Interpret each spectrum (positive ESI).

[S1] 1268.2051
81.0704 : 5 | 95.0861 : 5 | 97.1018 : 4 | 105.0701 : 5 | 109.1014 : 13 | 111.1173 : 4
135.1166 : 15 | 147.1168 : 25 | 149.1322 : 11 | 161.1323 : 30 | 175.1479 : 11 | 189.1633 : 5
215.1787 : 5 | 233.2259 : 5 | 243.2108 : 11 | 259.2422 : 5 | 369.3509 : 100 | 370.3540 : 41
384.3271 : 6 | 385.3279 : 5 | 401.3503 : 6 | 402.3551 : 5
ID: Low-mass fragments fit 109.1014 C8H13+, 81.0704 C6H9+. RT 2003 s.

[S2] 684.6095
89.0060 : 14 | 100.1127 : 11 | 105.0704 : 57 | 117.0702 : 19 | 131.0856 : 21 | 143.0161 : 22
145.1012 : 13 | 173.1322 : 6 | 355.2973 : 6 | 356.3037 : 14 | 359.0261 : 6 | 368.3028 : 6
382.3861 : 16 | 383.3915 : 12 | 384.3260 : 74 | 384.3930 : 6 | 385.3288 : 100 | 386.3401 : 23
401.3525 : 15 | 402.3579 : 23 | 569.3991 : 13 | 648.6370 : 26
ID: Losses from the precursor: HCl to 648.6370. Low-mass fragments fit 131.0856 C10H11+, 117.0702 C9H9+, 105.0704 C8H9+, 100.1127 C6H14N+. RT 2015 s.

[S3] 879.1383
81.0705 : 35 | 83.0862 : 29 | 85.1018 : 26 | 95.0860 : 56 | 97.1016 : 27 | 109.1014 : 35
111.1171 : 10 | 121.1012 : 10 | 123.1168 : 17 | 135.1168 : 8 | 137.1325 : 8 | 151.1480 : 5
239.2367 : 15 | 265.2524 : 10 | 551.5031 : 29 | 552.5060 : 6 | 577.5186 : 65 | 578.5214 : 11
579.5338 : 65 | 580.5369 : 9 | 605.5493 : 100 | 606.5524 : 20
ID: Low-mass fragments fit 137.1325 C10H17+, 123.1168 C9H15+, 121.1012 C9H13+, 111.1171 C8H15+, 109.1014 C8H13+, 97.1016 C7H13+, 95.0860 C7H11+, 85.1018 C6H13+, 83.0862 C6H11+, 81.0705 C6H9+. RT 2015 s.

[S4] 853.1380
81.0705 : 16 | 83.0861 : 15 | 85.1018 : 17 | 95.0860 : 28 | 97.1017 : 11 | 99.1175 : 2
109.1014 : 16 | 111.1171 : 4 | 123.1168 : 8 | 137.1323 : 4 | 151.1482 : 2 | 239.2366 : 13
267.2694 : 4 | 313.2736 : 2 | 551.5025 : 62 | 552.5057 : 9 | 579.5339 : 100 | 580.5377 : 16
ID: Low-mass fragments fit 123.1168 C9H15+, 109.1014 C8H13+, 97.1017 C7H13+, 95.0860 C7H11+, 85.1018 C6H13+, 83.0861 C6H11+, 81.0705 C6H9+. RT 2032 s.

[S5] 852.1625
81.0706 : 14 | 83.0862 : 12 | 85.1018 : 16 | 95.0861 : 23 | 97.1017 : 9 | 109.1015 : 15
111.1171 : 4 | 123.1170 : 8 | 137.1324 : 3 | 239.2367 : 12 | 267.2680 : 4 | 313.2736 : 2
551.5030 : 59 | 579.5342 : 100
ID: Low-mass fragments fit 123.1170 C9H15+, 109.1015 C8H13+, 97.1017 C7H13+, 95.0861 C7H11+, 85.1018 C6H13+, 83.0862 C6H11+, 81.0706 C6H9+. RT 2035 s.

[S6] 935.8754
81.0705 : 31 = C6H9+ | 83.0862 : 39 = C6H11+ | 85.1018 : 8 = C6H13+ | 95.0860 : 48 = C7H11+ | 96.0894 : 12 | 97.1018 : 14 = C7H13+
98.1052 : 10 | 100.1126 : 100 = C6H14N+ | 109.1014 : 14 = C8H13+ | 121.1016 : 8 = C9H13+ | 226.9511 : 14 | 308.2950 : 12 = C20H38NO+
551.4869 : 8 | 578.5231 : 11 | 579.5244 : 24 | 606.5461 : 10 = C38H72NO4+ | 607.5552 : 9 | 634.5821 : 11
635.5898 : 11 | 636.5938 : 26 = C40H78NO4+ | 661.6060 : 12 | 662.6064 : 44
ID: Best ion formula, uncertain: C58H115N2O6+. Class: Fatty Acyls. RT 2048 s.

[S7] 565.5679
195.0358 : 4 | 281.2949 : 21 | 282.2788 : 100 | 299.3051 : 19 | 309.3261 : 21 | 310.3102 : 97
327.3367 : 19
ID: The ion is C36H73N2O2+. RT 2060 s.

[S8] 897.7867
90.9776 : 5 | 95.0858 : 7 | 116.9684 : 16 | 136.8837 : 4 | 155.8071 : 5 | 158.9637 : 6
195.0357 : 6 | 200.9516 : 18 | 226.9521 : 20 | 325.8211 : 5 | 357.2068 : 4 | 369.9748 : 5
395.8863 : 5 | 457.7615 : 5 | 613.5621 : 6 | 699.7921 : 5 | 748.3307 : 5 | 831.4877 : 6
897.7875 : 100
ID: Best ion formula, uncertain: C56H106NaO6+. This ion alone may not settle the call. RT 2063 s.

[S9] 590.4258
85.1017 : 10 = C6H13+ | 87.0445 : 20 = C4H7O2+ | 89.0603 : 100 | 116.8756 : 5 | 121.0648 : 27 = C8H9O+ | 123.1334 : 4
133.0858 : 72 | 147.0807 : 7 = C10H11O+ | 163.1123 : 6 = C11H15O+ | 165.0917 : 20 = C10H13O2+ | 177.1125 : 6 | 247.2053 : 33
249.1137 : 5 = C14H17O4+ | 291.2314 : 38 | 307.3102 : 6 | 308.2940 : 24 | 309.2974 : 42 | 325.3199 : 7
351.1687 : 5 | 412.7875 : 6
ID: Tentatively CCCCCCCCCc1ccc(OCCOCCOCCOCCOCCOCCOCCOCCO)cc1 or a related isomer (C31H56O9, [M+NH4]+). Class: Phenol ethers. RT 2082 s.
Structure candidates for C31H56O9 [M+NH4]+, most likely first: CCCCCCCCCc1ccc(OCCOCCOCCOCCOCCOCCOCCOCCO)cc1, p=0.15; CCCCCCC(C)(C)c1ccc(OCCOCCOCCOCCOCCOCCOCCOCCO)cc1, p=0.15; something else, p=0.70

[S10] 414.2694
85.1016 : 5 = C6H13+ | 88.0762 : 9 | 89.0603 : 23 = C4H9O2+ | 91.0542 : 4 = C7H7+ | 118.1010 : 4 | 121.0651 : 41 = C8H9O+
133.0857 : 26 = C6H13O3+ | 165.0910 : 25 = C10H13O2+ | 177.1125 : 5 = C8H17O4+ | 183.0982 : 4 | 189.0161 : 7 | 190.0194 : 5 = C2H8NO9+
239.0017 : 5 | 264.1711 : 5 | 271.1530 : 25 | 298.8190 : 4 | 301.1410 : 9 | 302.1445 : 20
326.3136 : 4 | 341.3232 : 5 | 414.2688 : 100 = C18H40NO9+ (precursor)
ID: Best ion formula, uncertain: C18H40NO9+. The call may need more than this one scan. RT 2083 s.

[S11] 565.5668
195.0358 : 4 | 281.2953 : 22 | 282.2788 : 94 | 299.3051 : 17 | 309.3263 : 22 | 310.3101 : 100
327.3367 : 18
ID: The ion is C36H73N2O2+. RT 2097 s.

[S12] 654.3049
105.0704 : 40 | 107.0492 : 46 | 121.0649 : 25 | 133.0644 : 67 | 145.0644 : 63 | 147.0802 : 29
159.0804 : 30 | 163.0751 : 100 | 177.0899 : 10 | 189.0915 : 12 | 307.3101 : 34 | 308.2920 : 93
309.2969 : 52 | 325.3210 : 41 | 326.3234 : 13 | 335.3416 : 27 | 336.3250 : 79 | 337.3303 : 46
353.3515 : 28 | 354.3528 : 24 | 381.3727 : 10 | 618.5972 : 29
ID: Low-mass fragments fit 121.0649 C8H9O+, 107.0492 C7H7O+, 105.0704 C8H9+. RT 2097 s.

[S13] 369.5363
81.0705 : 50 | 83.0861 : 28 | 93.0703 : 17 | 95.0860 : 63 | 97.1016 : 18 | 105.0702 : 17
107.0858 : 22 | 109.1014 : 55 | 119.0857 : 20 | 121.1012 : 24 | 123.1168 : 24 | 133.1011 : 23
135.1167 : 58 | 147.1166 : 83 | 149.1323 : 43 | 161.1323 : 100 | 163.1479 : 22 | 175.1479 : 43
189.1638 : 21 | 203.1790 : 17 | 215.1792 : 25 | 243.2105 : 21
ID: Low-mass fragments fit 123.1168 C9H15+, 121.1012 C9H13+, 119.0857 C9H11+, 109.1014 C8H13+, 107.0858 C8H11+, 105.0702 C8H9+, 97.1016 C7H13+, 95.0860 C7H11+, 93.0703 C7H9+, 83.0861 C6H11+, 81.0705 C6H9+. RT 2110 s.

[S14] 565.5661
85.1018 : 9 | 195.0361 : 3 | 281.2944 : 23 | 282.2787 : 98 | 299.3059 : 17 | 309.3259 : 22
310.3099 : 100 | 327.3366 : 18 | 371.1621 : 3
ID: Best ion formula, uncertain: C36H73N2O2+. The call may need more than this one scan. RT 2118 s.

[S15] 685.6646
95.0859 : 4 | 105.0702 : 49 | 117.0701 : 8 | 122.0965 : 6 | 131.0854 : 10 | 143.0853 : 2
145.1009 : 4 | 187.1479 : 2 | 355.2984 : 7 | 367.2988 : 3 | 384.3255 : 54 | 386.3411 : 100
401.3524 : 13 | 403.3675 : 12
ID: Low-mass fragments fit 122.0965 C8H12N+, 117.0701 C9H9+, 105.0702 C8H9+. RT 2123 s.

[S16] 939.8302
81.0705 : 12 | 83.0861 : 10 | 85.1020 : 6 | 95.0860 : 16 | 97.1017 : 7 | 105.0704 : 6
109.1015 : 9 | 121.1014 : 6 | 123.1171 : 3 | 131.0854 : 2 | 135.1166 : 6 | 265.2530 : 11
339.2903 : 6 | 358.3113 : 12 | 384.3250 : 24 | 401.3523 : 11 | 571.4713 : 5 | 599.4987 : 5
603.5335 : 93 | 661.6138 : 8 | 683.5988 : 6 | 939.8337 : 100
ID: Low-mass fragments fit 121.1014 C9H13+, 109.1015 C8H13+, 105.0704 C8H9+, 97.1017 C7H13+, 95.0860 C7H11+, 85.1020 C6H13+, 83.0861 C6H11+, 81.0705 C6H9+. RT 2133 s.

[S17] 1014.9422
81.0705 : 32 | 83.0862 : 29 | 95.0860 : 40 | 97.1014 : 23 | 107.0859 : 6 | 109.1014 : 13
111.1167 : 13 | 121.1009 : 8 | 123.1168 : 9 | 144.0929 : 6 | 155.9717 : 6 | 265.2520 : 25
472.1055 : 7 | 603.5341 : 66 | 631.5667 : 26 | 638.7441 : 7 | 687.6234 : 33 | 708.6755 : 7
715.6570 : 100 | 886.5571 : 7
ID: The ion is C65H124NO6+. RT 2136 s.

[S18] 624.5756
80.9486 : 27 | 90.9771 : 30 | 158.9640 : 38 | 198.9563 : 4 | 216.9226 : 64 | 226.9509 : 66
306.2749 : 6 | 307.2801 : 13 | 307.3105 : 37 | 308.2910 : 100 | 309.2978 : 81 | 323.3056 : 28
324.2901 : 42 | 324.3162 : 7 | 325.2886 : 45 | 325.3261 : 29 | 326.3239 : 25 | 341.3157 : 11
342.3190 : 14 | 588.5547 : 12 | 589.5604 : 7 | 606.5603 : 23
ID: The ion is C38H75N2O4+. What was isolated is the M+1 isotope of that ion. RT 2138 s.

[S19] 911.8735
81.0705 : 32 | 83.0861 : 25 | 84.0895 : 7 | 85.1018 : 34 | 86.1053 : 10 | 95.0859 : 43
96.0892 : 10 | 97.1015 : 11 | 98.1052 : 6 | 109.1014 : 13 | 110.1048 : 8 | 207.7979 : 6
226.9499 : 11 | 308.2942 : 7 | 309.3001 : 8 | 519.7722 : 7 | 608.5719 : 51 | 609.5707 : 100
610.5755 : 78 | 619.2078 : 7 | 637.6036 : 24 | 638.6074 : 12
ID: Low-mass fragments fit 109.1014 C8H13+, 97.1015 C7H13+, 95.0859 C7H11+, 85.1018 C6H13+, 83.0861 C6H11+, 81.0705 C6H9+. RT 2140 s.

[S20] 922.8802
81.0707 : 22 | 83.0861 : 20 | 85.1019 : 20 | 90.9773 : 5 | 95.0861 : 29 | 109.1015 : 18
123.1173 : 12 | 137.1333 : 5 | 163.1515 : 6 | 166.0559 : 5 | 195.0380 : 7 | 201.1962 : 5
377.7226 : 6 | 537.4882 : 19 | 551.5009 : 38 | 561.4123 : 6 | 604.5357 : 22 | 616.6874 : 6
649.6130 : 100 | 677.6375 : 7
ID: The ion is C58H116NO6+. RT 2154 s.

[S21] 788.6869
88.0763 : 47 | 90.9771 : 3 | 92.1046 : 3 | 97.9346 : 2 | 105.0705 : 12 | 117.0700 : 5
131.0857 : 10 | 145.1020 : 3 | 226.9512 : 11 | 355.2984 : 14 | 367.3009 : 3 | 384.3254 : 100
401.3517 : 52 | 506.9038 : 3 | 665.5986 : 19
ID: Low-mass fragments fit 131.0857 C10H11+, 105.0705 C8H9+, 88.0763 C4H10NO+. RT 2155 s.

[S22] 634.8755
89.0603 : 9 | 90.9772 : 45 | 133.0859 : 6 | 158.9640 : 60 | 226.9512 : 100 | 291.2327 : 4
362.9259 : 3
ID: Likely inorganic or metal-containing ion. RT 2170 s.

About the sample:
Sample origin: Homo sapiens
Mass spectrometer: Exactive (Thermo Scientific)
Run details: material: hepatoma cells; strain: HepG2; extract: chloroform/methanol; treatment: palmitate
Project: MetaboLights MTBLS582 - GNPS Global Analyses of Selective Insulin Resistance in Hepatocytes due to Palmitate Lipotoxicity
